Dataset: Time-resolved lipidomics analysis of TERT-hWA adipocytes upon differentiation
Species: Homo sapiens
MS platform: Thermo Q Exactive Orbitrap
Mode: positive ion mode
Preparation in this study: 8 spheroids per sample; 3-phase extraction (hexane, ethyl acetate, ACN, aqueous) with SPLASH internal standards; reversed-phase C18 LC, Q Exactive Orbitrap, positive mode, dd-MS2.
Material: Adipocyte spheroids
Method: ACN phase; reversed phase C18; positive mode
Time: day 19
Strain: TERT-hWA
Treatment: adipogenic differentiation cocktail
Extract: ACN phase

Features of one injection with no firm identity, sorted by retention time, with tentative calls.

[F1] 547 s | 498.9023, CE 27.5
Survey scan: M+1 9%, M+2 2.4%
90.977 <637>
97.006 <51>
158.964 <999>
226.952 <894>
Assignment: Probably not a sample metabolite as such: salt cluster ion, C7H3O10F6Na6+. (p = 0.96)

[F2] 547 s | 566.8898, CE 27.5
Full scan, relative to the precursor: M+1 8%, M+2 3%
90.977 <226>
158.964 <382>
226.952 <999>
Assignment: Reads as inorganic or metal-containing ion. (p = 0.80)

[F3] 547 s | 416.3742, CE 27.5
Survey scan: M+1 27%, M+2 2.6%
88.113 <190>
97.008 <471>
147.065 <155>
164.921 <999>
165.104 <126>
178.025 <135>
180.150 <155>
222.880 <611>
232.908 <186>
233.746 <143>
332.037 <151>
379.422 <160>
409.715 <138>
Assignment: Best ion formula, uncertain: C24H50NO4+. A better scan would help confirm this. Some main peaks are unassigned, so the spectrum may be mixed.

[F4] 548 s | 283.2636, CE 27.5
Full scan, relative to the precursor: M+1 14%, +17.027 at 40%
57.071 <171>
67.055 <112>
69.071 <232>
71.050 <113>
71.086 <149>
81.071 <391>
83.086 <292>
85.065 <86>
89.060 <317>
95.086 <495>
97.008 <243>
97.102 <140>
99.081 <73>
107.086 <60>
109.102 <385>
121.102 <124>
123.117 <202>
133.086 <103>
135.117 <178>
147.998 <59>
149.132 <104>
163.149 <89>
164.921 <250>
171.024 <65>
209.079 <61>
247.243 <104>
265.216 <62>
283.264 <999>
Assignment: Ion C18H35O2+, likely [M+H]+ of C18H34O2; structure open. (p = 0.78).
Fragment ions: 57.071 = C4H9+; 67.055 = C5H7+; 69.071 = C5H9+; 71.050 = C4H7O+; 71.086 = C5H11+; 81.071 = C6H9+; 83.086 = C6H11+; 85.065 = C5H9O+; 95.086 = C7H11+; 97.102 = C7H13+; 99.081 = C6H11O+; 107.086 = C8H11+; 109.102 = C8H13+; 121.102 = C9H13+; 123.117 = C9H15+; 135.117 = C10H15+; 149.132 = C11H17+; 247.243 = C18H31+ (loss of 2 H2O); 283.264 = C18H35O2+ precursor

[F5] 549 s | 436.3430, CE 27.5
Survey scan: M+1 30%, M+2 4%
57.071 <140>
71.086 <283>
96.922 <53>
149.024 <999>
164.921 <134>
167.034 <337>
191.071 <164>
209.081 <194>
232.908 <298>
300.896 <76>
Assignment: Tentatively Diisononyl phthalate, CC(C)CCCCCCOC(=O)c1ccccc1C(=O)OCCCCCCC(C)C or a related isomer (C26H42O4, [M+NH4]+). Class: Benzene and substituted derivatives. (p = 0.68).
Possible structures for C26H42O4 [M+NH4]+ (probability): Diisononyl phthalate, CC(C)CCCCCCOC(=O)c1ccccc1C(=O)OCCCCCCC(C)C 0.27; 3-O-pentadecyl 1-O-propyl benzene-1,3-dicarboxylate, CCCCCCCCCCCCCCCOC(=O)c1cccc(C(=O)OCCC)c1 0.03; Dinonyl phthalate, CCCCCCCCCOC(=O)c1ccccc1C(=O)OCCCCCCCCC 0.03; Octyl decyl phthalate, CCCCCCCCCCOC(=O)c1ccccc1C(=O)OCCCCCCCC 0.03; not listed 0.64
Fragment ions: 57.071 = C4H9+; 71.086 = C5H11+; 149.024 = C8H5O3+; 167.034 = C8H7O4+; 191.071 = C11H11O3+; 209.081 = C11H13O4+

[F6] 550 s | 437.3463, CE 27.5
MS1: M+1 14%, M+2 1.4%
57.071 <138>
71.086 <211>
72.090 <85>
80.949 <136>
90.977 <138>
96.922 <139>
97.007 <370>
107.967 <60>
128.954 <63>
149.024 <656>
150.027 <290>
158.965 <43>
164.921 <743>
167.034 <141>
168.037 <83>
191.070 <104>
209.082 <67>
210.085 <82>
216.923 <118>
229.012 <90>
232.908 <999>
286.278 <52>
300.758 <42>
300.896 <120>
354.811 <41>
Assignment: Ion formula C26H46NO4+; adduct and structure open. What was isolated is the M+1 isotope of that ion.

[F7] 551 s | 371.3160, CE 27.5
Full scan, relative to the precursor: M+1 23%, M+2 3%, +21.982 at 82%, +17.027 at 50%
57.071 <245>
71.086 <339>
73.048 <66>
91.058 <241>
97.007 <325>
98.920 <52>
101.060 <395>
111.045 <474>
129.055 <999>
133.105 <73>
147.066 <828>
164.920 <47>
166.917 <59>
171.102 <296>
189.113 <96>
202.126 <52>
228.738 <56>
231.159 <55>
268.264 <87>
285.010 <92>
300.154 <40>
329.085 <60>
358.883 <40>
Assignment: [M+H]+ of C22H42O4, probably Di(2-ethylhexyl) adipate, CCCCC(CC)COC(=O)CCCCC(=O)OCC(CC)CCCC. Class: Fatty Acyls. (p = 0.86).
Possible structures for C22H42O4 [M+H]+ (probability): Di(2-ethylhexyl) adipate, CCCCC(CC)COC(=O)CCCCC(=O)OCC(CC)CCCC 0.86; not listed 0.14
Fragment ions: 57.071 = C4H9+ (*CCCC); 71.086 = C5H11+; 101.060 = C5H9O2+; 111.045 = C6H7O2+; 129.055 = C6H9O3+; 147.066 = C6H11O4+; 171.102 = C9H15O3+; 189.113 = C9H17O4+; 231.159 = C12H23O4+

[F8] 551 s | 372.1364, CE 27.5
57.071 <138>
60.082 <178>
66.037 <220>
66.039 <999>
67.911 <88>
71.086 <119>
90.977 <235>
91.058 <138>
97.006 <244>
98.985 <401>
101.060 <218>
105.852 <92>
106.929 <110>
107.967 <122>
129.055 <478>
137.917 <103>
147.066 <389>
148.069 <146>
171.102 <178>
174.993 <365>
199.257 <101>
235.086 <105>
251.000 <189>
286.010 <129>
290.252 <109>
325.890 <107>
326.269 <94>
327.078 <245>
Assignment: Fragments with one fitting formula: 171.102 C9H15O3+, 147.066 C6H11O4+, 129.055 C6H9O3+, 101.060 C5H9O2+. Formula: undetermined. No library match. The spectrum may be mixed.

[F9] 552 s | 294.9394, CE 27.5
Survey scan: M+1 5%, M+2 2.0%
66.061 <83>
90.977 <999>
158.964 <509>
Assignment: Reads as inorganic or metal-containing ion. (p = 0.80)

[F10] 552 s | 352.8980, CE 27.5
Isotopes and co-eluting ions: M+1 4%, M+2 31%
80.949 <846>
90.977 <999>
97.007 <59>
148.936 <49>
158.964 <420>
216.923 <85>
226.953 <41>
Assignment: Reads as inorganic or metal-containing ion. (p = 0.80)

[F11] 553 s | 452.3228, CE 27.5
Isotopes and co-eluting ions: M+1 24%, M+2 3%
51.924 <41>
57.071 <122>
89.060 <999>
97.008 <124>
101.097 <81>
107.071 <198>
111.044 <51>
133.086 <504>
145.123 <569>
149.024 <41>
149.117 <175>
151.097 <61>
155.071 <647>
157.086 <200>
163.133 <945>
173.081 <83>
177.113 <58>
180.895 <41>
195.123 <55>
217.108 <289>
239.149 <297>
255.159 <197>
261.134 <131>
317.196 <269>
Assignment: [M+NH4]+ of C22H42O8, probably Bis[2-(2-butoxyethoxy)ethyl] hexandioate, CCCCOCCOCCOC(=O)CCCCC(=O)OCCOCCOCCCC. (p = 0.72).
Possible structures for C22H42O8 [M+NH4]+ (probability): Bis[2-(2-butoxyethoxy)ethyl] hexandioate, CCCCOCCOCCOC(=O)CCCCC(=O)OCCOCCOCCCC 0.72; not listed 0.28
Fragment ions: 57.071 = C4H9+ (*CCCC); 89.060 = C4H9O2+; 101.097 = C6H13O+ (*CCOCCCC); 107.071 = C4H11O3+; 111.044 = C6H7O2+; 133.086 = C6H13O3+; 145.123 = C8H17O2+ (*CCOCCOCCCC); 149.024 = C8H5O3+; 149.117 = C7H17O3+; 151.097 = C6H15O4+; 155.071 = C8H11O3+; 157.086 = C8H13O3+; 163.133 = C8H19O3+ (*OCCOCCOCCCC); 173.081 = C8H13O4+; 177.113 = C8H17O4+; 195.123 = C8H19O5+; 217.108 = C10H17O5+; 239.149 = C10H23O6+

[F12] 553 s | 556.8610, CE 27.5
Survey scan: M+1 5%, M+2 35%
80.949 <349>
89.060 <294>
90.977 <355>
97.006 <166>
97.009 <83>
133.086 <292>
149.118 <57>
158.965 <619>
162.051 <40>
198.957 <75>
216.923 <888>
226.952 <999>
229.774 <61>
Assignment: Reads as inorganic or metal-containing ion. (p = 0.80)

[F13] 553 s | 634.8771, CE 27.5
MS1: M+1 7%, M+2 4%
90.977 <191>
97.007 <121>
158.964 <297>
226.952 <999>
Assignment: Reads as inorganic or metal-containing ion. (p = 0.80)

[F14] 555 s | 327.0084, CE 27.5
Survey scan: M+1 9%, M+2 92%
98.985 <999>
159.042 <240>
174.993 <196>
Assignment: Best ion formula, uncertain: C9H19Cl3O4P+.

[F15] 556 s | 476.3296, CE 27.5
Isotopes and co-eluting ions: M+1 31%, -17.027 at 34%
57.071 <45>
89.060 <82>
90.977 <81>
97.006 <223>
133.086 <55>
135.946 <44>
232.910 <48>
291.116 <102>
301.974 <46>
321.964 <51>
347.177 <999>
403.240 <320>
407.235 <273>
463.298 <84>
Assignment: [M+NH4]+ of C28H43O3P; best candidate, uncertain: bis(2,4-ditert-butylphenyl) hydrogen phosphite, CC(C)(C)c1ccc(OP(O)Oc2ccc(C(C)(C)C)cc2C(C)(C)C)c(C(C)(C)C)c1. Class: Benzene and substituted derivatives. (p = 0.55).
Possible structures for C28H43O3P [M+NH4]+ (probability): bis(2,4-ditert-butylphenyl) hydrogen phosphite, CC(C)(C)c1ccc(OP(O)Oc2ccc(C(C)(C)C)cc2C(C)(C)C)c(C(C)(C)C)c1 0.55; not listed 0.45
Fragment ions: 57.071 = C4H9+; 291.116 = C16H20O3P+; 347.177 = C20H28O3P+

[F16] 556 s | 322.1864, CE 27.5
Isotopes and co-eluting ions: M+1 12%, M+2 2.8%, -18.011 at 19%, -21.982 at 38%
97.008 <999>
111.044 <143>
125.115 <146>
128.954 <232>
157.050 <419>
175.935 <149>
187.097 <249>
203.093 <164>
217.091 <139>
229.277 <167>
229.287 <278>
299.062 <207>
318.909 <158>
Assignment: Best ion formula, uncertain: C14H28NO7+. The call may need more than this one scan. Some main peaks are unassigned, so the spectrum may be mixed.

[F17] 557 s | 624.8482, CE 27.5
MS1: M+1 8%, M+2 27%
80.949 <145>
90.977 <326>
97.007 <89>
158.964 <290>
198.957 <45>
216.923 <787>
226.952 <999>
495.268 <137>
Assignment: Reads as inorganic or metal-containing ion. (p = 0.80)

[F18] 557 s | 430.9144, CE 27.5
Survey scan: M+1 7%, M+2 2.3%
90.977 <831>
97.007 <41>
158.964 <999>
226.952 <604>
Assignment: Probably not a sample metabolite as such: salt cluster ion, C6H6O12Na7+. (p = 0.84)

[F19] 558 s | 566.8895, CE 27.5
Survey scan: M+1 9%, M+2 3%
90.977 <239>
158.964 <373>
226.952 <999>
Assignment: Reads as inorganic or metal-containing ion. (p = 0.80)
